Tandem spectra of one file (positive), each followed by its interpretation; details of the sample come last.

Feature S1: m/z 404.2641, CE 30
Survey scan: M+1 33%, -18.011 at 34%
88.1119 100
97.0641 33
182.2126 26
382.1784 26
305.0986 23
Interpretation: Ion formula probably C20H38NO7+. A better scan would help confirm this. (p = 0.78). Retention 5.3 min.
Peak formulas, by exact mass: 97.0641 = C6H9O+; 88.1119 = C5H14N+

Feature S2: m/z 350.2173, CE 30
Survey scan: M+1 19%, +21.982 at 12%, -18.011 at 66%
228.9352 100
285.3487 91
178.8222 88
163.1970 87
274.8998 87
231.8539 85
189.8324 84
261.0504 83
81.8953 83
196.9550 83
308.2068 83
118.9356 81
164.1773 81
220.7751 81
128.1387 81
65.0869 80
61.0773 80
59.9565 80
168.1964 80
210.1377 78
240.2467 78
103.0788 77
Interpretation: Ion formula probably C16H32NO7+. This ion alone may not settle the call. Some main peaks are unassigned, so the spectrum may be mixed. Retention 5.3 min.

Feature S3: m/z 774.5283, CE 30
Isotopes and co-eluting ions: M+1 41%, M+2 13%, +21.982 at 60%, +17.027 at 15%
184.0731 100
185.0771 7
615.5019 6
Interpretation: Tentatively the lipid PS 35:2 (C41H76NO10P, [M+H]+). A better scan would help confirm this. (p = 0.67). Retention 5.3 min.
Peak formulas, by exact mass: 184.0731 = C5H15NO4P+

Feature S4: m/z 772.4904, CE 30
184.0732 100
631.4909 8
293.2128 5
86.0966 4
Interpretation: Tentatively the lipid PC 36:9 (C44H70NO8P, [M+H]+). (p = 0.61) The spectrum may be mixed. Retention 5.3 min.
Peak formulas, by exact mass: 184.0732 = C5H15NO4P+; 86.0966 = C5H12N+

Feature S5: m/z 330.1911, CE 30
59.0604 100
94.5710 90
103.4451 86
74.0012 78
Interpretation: Ion formula probably C16H28NO6+. A better scan would help confirm this. Some main peaks are unassigned, so the spectrum may be mixed. The spectrum may be mixed. Retention 5.3 min.

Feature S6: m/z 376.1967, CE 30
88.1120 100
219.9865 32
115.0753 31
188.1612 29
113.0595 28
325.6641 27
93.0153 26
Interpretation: Ion formula probably C17H30NO8+. This spectrum alone may not be enough to confirm it. (p = 0.71) The spectrum may be mixed. Retention 5.3 min.
Peak formulas, by exact mass: 115.0753 = C6H11O2+; 113.0595 = C6H9O2+

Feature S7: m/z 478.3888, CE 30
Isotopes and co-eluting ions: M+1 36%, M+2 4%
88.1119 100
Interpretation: Ion formula probably C29H52NO4+. (p = 0.76). Retention 5.3 min.
Peak formulas, by exact mass: 88.1119 = C5H14N+

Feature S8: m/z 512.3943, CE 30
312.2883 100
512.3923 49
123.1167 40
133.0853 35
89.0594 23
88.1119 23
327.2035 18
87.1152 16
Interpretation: Ion C29H54NO6+, likely [M+H]+ of C29H53NO6; structure open. A better scan would help confirm this. (p = 0.71) The spectrum may be mixed. Retention 5.3 min.
Peak formulas, by exact mass: 512.3923 = precursor; 327.2035 = C17H29NO5+•; 312.2883 = C19H38NO2+; 123.1167 = C9H15+; 88.1119 = C5H14N+
Structure candidates for C29H53NO6 [M+H]+, most likely first: CCCCCCCCCCCCCC(=O)OCCN1C(C)(C)CC(OC(=O)CCC(=O)O)CC1(C)C (in silico): 0.13; none of these: 0.87

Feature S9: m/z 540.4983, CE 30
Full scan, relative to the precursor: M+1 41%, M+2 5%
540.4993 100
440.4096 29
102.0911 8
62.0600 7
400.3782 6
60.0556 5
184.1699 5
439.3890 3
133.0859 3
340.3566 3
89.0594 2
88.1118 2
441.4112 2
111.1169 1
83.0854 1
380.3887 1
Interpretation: Ion formula probably C33H66NO4+. (p = 0.77). Retention 5.3 min.
Peak formulas, by exact mass: 540.4993 = precursor; 440.4096 = C27H54NO3+ (loss of C6H12O); 400.3782 = C24H50NO3+ (loss of C9H16O); 380.3887 = C25H50NO+ (loss of C8H16O3); 340.3566 = C22H46NO+; 184.1699 = C11H22NO+; 111.1169 = C8H15+; 102.0911 = C5H12NO+; 88.1118 = C5H14N+; 83.0854 = C6H11+; 62.0600 = C2H8NO+

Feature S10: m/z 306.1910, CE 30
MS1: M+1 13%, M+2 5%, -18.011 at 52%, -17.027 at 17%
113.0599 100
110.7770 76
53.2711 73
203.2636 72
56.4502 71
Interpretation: Ion formula probably C14H28NO6+. A better scan would help confirm this. Some main peaks are unassigned, so the spectrum may be mixed. Retention 5.3 min.

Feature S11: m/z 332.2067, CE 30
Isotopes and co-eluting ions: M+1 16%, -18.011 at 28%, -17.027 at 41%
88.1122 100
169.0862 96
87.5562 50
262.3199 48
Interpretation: Ion formula probably C16H30NO6+. (p = 0.86). Retention 5.3 min.
Peak formulas, by exact mass: 169.0862 = C9H13O3+ (loss of C7H17NO3); 88.1122 = C5H14N+

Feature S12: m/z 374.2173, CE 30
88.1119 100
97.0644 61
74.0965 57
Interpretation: Ion formula probably C18H32NO7+. (p = 0.70) The spectrum may be mixed. Retention 5.3 min.
Peak formulas, by exact mass: 97.0644 = C6H9O+; 88.1119 = C5H14N+; 74.0965 = C4H12N+

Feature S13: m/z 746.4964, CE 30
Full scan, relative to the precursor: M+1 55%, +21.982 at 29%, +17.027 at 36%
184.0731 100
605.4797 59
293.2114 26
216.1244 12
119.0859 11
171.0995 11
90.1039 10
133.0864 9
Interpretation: Ion formula probably C39H73NO10P+. (p = 0.80). Retention 5.3 min.
Peak formulas, by exact mass: 293.2114 = C18H29O3+; 184.0731 = C5H15NO4P+; 119.0859 = C9H11+

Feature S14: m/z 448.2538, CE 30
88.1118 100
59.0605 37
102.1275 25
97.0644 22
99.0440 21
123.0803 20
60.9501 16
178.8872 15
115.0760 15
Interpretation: By mass alone: 123.0803 C8H11O+, 102.1275 C6H16N+, 99.0440 C5H7O2+, 97.0644 C6H9O+, 88.1118 C5H14N+, 59.0605 C2H7N2+. No formula scored well. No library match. The spectrum may be mixed. Retention 5.3 min.

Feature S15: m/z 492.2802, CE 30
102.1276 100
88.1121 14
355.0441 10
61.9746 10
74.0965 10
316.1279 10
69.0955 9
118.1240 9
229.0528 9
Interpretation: By mass alone: 102.1276 C6H16N+, 88.1121 C5H14N+, 74.0965 C4H12N+. No formula scored well. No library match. The spectrum may be mixed. Retention 5.3 min.

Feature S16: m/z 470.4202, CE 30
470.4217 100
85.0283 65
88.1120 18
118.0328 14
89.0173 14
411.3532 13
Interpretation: Ion C28H56NO4+, likely [M]+ of C28H56NO4; structure open. (p = 0.70) The spectrum may be mixed. Retention 5.3 min.
Peak formulas, by exact mass: 470.4217 = precursor; 88.1120 = C5H14N+; 85.0283 = C4H5O2+

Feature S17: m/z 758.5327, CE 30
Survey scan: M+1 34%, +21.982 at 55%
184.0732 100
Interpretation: Ion formula probably C41H77NO9P+. Retention 5.3 min.
Peak formulas, by exact mass: 184.0732 = C5H15NO4P+

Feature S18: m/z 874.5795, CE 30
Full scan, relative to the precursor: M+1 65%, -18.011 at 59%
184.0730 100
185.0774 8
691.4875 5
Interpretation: Tentatively CCCCCCCCC=CCCCCCCCC(=O)OCC(COP(=O)([O-])OCC[N+](C)(C)C)OC(=O)CCCCC(=O)CC1C(O)CC(O)C1C=CC(O)CCCCC or a related isomer (C46H84NO12P, [M+H]+). (p = 0.51). Retention 5.3 min.
Peak formulas, by exact mass: 184.0730 = C5H15NO4P+

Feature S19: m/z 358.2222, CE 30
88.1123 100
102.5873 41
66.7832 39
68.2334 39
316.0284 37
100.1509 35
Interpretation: Ion formula probably C18H32NO6+. This ion alone may not settle the call. Some main peaks are unassigned, so the spectrum may be mixed. The spectrum may be mixed. Retention 5.3 min.

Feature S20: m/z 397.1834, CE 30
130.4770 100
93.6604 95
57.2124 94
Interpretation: The ion is C18H30NaO8+. A better scan would help confirm this. Some main peaks are unassigned, so the spectrum may be mixed. The spectrum may be mixed. Retention 5.3 min.

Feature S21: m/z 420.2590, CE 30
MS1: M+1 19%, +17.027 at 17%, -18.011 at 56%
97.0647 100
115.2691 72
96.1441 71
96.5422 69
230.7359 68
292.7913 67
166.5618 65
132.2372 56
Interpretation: Ion formula probably C20H38NO8+. A better scan would help confirm this. Some main peaks are unassigned, so the spectrum may be mixed. Retention 5.3 min.

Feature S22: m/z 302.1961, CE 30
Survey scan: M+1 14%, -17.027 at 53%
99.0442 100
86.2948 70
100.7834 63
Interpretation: The ion is C15H28NO5+. A better scan would help confirm this. Some main peaks are unassigned, so the spectrum may be mixed. Retention 5.3 min.

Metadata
Mass spectrometer: Thermo Orbitrap ID-X Tribrid
Method: positive mode lipidomics, C18
Run type: pooled QC
Run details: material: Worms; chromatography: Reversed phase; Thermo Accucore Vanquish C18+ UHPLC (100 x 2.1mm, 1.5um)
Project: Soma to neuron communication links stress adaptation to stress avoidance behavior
